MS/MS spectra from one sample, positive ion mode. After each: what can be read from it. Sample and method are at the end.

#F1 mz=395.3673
395.3677 | 100 <C29H47+ (precursor)>
145.1011 | 55 <C11H13+>
159.1168 | 51 <C12H15+>
81.0700 | 40 <C6H9+>
147.1165 | 36 <C11H15+>
133.1011 | 31 <C10H13+>
95.0856 | 31 <C7H11+>
57.0703 | 22 <C4H9+>
109.1008 | 20 <C8H13+>
107.0852 | 20 <C8H11+>
-> C29H47+; most likely C29H50O2 as [M+H-2H2O]+. No structure assigned. Class: Steroids and steroid derivatives. (p = 0.86). Eluted at 502 s.

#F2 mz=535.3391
535.3378 | 100 <C32H48NaO5+ (precursor)>
335.2190 | 29 <C18H32NaO4+>
235.1302 | 16 <C12H20NaO3+>
81.0699 | 13 <C6H9+>
197.0773 | 11 <C8H14NaO4+>
89.0599 | 11
69.0702 | 8 <C5H9+>
57.0702 | 8 <C4H9+>
228.1035 | 8
107.0851 | 7 <C8H11+>
-> Ion formula probably C32H48NaO5+. (p = 0.59). Eluted at 498 s.
Ranked candidates for C32H48O5 [M+Na]+: Ganoderic Acid X, CC(=O)OC1CC(C(C)CCC=C(C)C(=O)O)C2(C)CC=C3C(=CCC4C3(C)CCC(O)C4(C)C)C12C, p=0.10; something else, p=0.90

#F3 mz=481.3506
481.3495 | 100 <C28H49O6+ (precursor)>
97.0648 | 18 <C6H9O+>
125.0594 | 16 <C7H9O2+>
69.0702 | 10 <C5H9+>
143.0706 | 10 <C7H11O3+>
95.0854 | 9 <C7H11+>
81.0700 | 8 <C6H9+>
97.1011 | 7 <C7H13+>
83.0856 | 6 <C6H11+>
67.0545 | 6 <C5H7+>
-> Ion formula probably C28H49O6+. A better scan would help confirm this. (p = 0.59). Eluted at 500 s.

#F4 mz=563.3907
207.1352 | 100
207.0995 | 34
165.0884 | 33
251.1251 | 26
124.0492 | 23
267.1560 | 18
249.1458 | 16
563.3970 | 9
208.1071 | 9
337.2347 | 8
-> Ion formula probably C28H55N2O9+. This ion alone may not settle the call. Eluted at 496 s.

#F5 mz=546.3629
251.0546 | 100 <C12H11O6+>
223.0599 | 61 <C11H11O5+>
325.1273 | 49
269.0656 | 46 <C12H13O7+>
177.0545 | 31 <C10H9O3+>
179.0698 | 25 <C10H11O3+>
207.0651 | 21 <C11H11O4+>
381.1914 | 20
205.0490 | 14 <C11H9O4+>
307.1169 | 14
-> C28H52NO9+; most likely C28H48O9 as [M+NH4]+. No structure assigned. (p = 0.87). Eluted at 496 s.

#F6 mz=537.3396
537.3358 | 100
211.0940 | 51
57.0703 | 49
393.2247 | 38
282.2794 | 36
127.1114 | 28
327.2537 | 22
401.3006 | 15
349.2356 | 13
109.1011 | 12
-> By mass alone: 127.1114 C8H15O+, 109.1011 C8H13+, 57.0703 C4H9+. Formula: undetermined. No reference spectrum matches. Eluted at 497 s.

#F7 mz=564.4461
309.2784 | 100 <C20H37O2+>
207.1353 | 55
208.1388 | 29
165.0884 | 8
124.0490 | 8
207.1000 | 8
267.1554 | 8
251.1246 | 6
89.0599 | 6
252.1275 | 6
-> Tentatively CCCCCCCCC=CCCCCCCCC(=O)OCCOCCOCCOCCOCCOCCO or a related isomer (C30H58O8, [M+NH4]+). (p = 0.61). Eluted at 504 s.
Ranked candidates for C30H58O8 [M+NH4]+: CCCCCCCCC=CCCCCCCCC(=O)OCCOCCOCCOCCOCCOCCO, p=0.61; something else, p=0.39

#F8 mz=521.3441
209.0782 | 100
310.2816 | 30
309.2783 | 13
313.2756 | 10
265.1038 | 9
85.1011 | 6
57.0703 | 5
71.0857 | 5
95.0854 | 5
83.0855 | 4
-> By mass alone: 85.1011 C6H13+, 71.0857 C5H11+, 57.0703 C4H9+. Formula: undetermined. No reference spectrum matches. Eluted at 503 s.

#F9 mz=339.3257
57.0703 | 100 <C4H9+>
69.0701 | 84 <C5H9+>
71.0857 | 74 <C5H11+>
83.0856 | 70 <C6H11+>
81.0700 | 70 <C6H9+>
95.0855 | 66 <C7H11+>
97.1012 | 53 <C7H13+>
85.1011 | 47 <C6H13+>
109.1009 | 44 <C8H13+>
135.1168 | 44 <C10H15+>
-> Tentatively 8-hydroxydocosanoic acid, CCCCCCCCCCCCCCC(O)CCCCCCC(=O)O or a related isomer (C22H44O3, [M+H-H2O]+). Class: Fatty Acyls. (p = 0.51). Eluted at 498 s.

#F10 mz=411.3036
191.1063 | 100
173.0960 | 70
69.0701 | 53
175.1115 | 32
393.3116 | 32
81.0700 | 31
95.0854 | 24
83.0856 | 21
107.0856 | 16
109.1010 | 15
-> By mass alone: 109.1010 C8H13+, 107.0856 C8H11+, 95.0854 C7H11+, 83.0856 C6H11+, 81.0700 C6H9+, 69.0701 C5H9+. Tentative formulas, best first: C23H43N2O2S+ (94% of fragment height). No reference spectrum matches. Eluted at 502 s.

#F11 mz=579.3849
579.3846 | 100 <C31H56NaO8+ (precursor)>
267.1199 | 66 <C12H20NaO5+>
323.1452 | 14 <C15H24NaO6+>
313.2728 | 8 <C19H37O3+>
57.0701 | 8 <C4H9+>
95.0851 | 7 <C7H11+>
262.9935 | 7
180.9881 | 5
71.0856 | 5 <C5H11+>
81.0695 | 5 <C6H9+>
-> Ion formula probably C31H56NaO8+. Eluted at 504 s.

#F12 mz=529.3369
251.0547 | 100 <C12H11O6+>
223.0597 | 74 <C11H11O5+>
177.0544 | 49 <C10H9O3+>
269.0655 | 40 <C12H13O7+>
207.0653 | 23 <C11H11O4+>
179.0701 | 23 <C10H11O3+>
325.1276 | 22
205.0493 | 17 <C11H9O4+>
195.0646 | 15 <C10H11O4+>
151.0755 | 12 <C9H11O2+>
-> Ion formula probably C28H49O9+. This ion alone may not settle the call. (p = 0.86). Eluted at 496 s.

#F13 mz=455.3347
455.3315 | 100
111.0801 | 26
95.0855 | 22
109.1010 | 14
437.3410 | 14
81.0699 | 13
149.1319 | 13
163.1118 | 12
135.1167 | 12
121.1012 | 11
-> Ion formula probably C29H44NO3+. The selected precursor is its M+1 isotope peak. (p = 0.57). Eluted at 501 s.

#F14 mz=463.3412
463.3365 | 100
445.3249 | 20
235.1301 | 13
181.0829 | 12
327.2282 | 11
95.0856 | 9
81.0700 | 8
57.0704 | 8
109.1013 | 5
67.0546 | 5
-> By mass alone: 109.1013 C8H13+, 95.0856 C7H11+, 81.0700 C6H9+, 67.0546 C5H7+. Formula: undetermined. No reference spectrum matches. Eluted at 504 s.

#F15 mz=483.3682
125.0960 | 100 <C8H13O+>
97.1011 | 99 <C7H13+>
483.3685 | 70 <C28H51O6+ (precursor)>
189.1120 | 59 <C9H17O4+>
57.0703 | 49 <C4H9+>
83.0856 | 46 <C6H11+>
71.0858 | 39 <C5H11+>
95.0855 | 35 <C7H11+>
81.0699 | 29 <C6H9+>
85.1012 | 27 <C6H13+>
-> Ion formula probably C28H51O6+. This ion alone may not settle the call. (p = 0.70). Eluted at 505 s.

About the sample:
Source given for the study: environmental samples
MS platform: Q Exactive
Preparation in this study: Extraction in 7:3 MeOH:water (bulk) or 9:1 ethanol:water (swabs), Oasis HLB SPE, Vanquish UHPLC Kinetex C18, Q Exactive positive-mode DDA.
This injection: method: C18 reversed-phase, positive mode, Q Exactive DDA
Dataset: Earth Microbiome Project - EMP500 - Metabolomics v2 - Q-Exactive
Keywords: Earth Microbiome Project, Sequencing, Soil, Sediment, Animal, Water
